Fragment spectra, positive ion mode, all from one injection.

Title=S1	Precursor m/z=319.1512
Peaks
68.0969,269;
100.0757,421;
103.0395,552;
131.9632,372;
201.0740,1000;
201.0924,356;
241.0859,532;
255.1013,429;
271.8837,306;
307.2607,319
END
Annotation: Tentative composition C13H23N2O7+. A better scan would help confirm this. tR 401 s.

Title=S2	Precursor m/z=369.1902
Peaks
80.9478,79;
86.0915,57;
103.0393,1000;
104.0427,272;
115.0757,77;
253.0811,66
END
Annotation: Low-mass fragments fit 115.0757 C6H11O2+, 103.0393 C4H7O3+. No formula scored well. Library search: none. tR 620 s.

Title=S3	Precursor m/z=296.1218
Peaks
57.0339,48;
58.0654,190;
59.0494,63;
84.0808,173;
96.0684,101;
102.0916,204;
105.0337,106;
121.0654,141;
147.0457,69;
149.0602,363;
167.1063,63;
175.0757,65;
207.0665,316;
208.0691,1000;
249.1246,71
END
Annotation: Low-mass fragments fit 102.0916 C5H12NO+, 84.0808 C5H10N+, 59.0494 C3H7O+, 58.0654 C3H8N+. No formula scored well. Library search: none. tR 716 s.

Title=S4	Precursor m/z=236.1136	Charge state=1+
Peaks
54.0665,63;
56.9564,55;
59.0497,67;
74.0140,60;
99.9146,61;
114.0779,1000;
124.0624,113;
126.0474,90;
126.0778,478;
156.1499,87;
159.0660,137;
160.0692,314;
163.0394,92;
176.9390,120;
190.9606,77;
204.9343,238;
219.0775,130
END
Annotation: Tentative composition C9H18NO6+. This spectrum alone may not be enough to confirm it. Some main peaks are unassigned, so the spectrum may be mixed. tR 339 s.

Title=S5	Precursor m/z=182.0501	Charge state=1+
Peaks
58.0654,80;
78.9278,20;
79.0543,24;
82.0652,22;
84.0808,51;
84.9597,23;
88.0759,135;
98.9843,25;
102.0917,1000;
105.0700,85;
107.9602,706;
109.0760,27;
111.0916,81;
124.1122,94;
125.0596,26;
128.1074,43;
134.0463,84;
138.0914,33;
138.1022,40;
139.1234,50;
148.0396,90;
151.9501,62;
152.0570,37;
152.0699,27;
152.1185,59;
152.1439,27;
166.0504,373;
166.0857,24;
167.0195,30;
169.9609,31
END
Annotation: Low-mass fragments fit 134.0463 C5H4N5+, 105.0700 C8H9+, 102.0917 C5H12NO+, 88.0759 C4H10NO+, 84.0808 C5H10N+, 58.0654 C3H8N+. No formula scored well. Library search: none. tR 576 s.

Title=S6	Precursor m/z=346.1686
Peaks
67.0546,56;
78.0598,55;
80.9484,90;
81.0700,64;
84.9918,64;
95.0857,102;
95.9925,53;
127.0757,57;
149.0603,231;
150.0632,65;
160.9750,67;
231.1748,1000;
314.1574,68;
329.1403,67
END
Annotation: Low-mass fragments fit 127.0757 C7H11O2+, 95.0857 C7H11+, 81.0700 C6H9+, 67.0546 C5H7+. Ranked ion formulas (unconfirmed): C19H25ClN3O+, score 0.48; C18H25N3O2P+, score 0.10. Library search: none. tR 779 s.

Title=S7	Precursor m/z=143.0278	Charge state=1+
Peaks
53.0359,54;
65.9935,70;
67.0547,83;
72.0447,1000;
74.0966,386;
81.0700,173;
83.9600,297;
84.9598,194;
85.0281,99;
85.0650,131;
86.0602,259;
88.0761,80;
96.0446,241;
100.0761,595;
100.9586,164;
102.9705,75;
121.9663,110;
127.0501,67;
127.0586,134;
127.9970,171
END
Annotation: Low-mass fragments fit 96.0446 C5H6NO+, 67.0547 C5H7+. No formula scored well. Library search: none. tR 285 s.

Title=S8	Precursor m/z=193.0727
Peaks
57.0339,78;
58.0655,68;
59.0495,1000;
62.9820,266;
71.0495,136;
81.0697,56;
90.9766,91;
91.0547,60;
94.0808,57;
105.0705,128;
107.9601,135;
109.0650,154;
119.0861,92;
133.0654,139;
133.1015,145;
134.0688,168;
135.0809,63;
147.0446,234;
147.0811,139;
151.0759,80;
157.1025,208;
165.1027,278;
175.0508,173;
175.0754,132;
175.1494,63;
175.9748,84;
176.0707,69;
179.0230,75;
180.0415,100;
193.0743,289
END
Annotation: Low-mass fragments fit 151.0759 C9H11O2+, 135.0809 C9H11O+, 119.0861 C9H11+, 91.0547 C7H7+, 81.0697 C6H9+, 71.0495 C4H7O+, 59.0495 C3H7O+, 58.0655 C3H8N+, 57.0339 C3H5O+. No formula scored well. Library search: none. tR 595 s.

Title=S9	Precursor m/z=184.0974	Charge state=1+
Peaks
67.0545,56 [C5H7+ loss of C4H7NO3];
69.0337,99 [C4H5O+ loss of C5H9NO2];
69.0701,72 [C5H9+ loss of C4H5NO3];
79.0546,49 [C6H7+ loss of C3H7NO3];
81.0699,89 [C6H9+ loss of C3H5NO3];
83.0856,103 [C6H11+ loss of C3H3NO3];
84.0811,990 [C5H10N+ loss of C4H4O3];
84.9597,153;
88.9529,206;
93.0702,106 [C7H9+ loss of C2H5NO3];
95.0495,62 [C6H7O+ loss of C3H7NO2];
95.0609,74;
96.0449,50 [C5H6NO+ loss of C4H8O2];
97.0649,108 [C6H9O+ loss of C3H5NO2];
97.1012,46 [C7H13+ loss of C2HNO3];
99.0558,208;
102.0163,48;
107.0857,88 [C8H11+ loss of CH3NO3];
108.9617,62;
109.1014,45 [C8H13+ loss of CHNO3];
111.0443,314 [C6H7O2+ loss of C3H7NO];
121.0659,94 [C8H9O+ loss of CH5NO2];
121.1013,87;
123.0446,116 [C7H7O2+ loss of C2H7NO];
123.0920,161;
125.0598,106 [C7H9O2+ loss of C2H5NO];
137.0607,125 [C8H9O2+ loss of CH5NO];
139.0763,98 [C8H11O2+ loss of CH3NO];
139.0868,162;
139.1234,196;
140.0714,95 [C7H10NO2+ loss of C2H4O];
140.1074,1000 [C8H14NO+ loss of CO2];
149.0604,102 [C9H9O2+ loss of H2O + NH3];
167.0698,65 [C9H11O3+ loss of NH3];
167.0824,118;
168.0663,81 [C8H10NO3+ loss of CH4]
END
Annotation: Ion C9H14NO3+, likely [M+H]+ of C9H13NO3; structure open. tR 312 s.

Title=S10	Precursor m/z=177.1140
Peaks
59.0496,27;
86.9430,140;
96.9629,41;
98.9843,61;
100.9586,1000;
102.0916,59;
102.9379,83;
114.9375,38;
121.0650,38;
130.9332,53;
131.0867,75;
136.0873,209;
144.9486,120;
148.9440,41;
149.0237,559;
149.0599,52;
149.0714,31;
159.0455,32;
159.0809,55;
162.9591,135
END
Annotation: Tentative composition C9H13N4+. Some main peaks are unassigned, so the spectrum may be mixed. tR 403 s.

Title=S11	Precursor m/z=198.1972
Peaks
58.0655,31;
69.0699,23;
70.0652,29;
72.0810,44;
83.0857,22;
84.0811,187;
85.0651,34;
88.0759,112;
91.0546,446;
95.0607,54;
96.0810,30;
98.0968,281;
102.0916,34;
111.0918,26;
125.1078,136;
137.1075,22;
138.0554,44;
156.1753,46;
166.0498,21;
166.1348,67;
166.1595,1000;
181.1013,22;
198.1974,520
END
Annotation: Ion C11H24N3+, likely [M+H]+ of C11H23N3; structure open. tR 804 s.

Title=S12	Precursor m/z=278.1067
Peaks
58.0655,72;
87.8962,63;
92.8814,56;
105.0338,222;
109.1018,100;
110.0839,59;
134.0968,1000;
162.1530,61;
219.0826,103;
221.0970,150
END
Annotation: Low-mass fragments fit 134.0968 C9H12N+, 109.1018 C8H13+, 58.0655 C3H8N+. Ranked ion formulas (unconfirmed): C14H17ClN3O+, score 0.35; C11H20NO5S+, score 0.15. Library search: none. tR 853 s.

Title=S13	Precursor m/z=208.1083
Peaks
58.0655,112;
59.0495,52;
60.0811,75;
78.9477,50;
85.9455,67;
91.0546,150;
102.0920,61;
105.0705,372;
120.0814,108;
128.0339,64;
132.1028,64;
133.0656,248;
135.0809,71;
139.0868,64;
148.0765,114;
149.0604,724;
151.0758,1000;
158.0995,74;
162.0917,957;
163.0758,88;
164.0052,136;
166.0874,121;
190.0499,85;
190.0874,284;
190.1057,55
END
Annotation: Low-mass fragments fit 151.0758 C9H11O2+, 139.0868 C7H11N2O+, 135.0809 C9H11O+, 132.1028 C6H14NO2+, 120.0814 C8H10N+, 105.0705 C8H9+, 102.0920 C5H12NO+, 91.0546 C7H7+, 60.0811 C3H10N+, 59.0495 C3H7O+, 58.0655 C3H8N+. Ranked ion formulas (unconfirmed): C10H14N3O2+, score 0.28. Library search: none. tR 511 s.

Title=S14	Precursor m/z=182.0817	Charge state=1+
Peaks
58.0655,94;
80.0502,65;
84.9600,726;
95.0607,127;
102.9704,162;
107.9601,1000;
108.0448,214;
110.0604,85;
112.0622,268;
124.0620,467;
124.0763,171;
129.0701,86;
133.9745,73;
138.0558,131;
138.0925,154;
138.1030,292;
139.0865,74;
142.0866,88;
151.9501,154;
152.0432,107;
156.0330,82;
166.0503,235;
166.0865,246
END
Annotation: Tentative composition C9H12NO3+. This spectrum alone may not be enough to confirm it. Some main peaks are unassigned, so the spectrum may be mixed. tR 304 s.

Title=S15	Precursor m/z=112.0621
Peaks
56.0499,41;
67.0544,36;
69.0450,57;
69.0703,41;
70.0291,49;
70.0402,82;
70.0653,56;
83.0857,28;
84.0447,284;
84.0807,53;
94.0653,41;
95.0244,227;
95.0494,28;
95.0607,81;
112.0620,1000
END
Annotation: The ion is C3H6N5+. tR 361 s.

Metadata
Mass spectrometer: Q Exactive
Preparation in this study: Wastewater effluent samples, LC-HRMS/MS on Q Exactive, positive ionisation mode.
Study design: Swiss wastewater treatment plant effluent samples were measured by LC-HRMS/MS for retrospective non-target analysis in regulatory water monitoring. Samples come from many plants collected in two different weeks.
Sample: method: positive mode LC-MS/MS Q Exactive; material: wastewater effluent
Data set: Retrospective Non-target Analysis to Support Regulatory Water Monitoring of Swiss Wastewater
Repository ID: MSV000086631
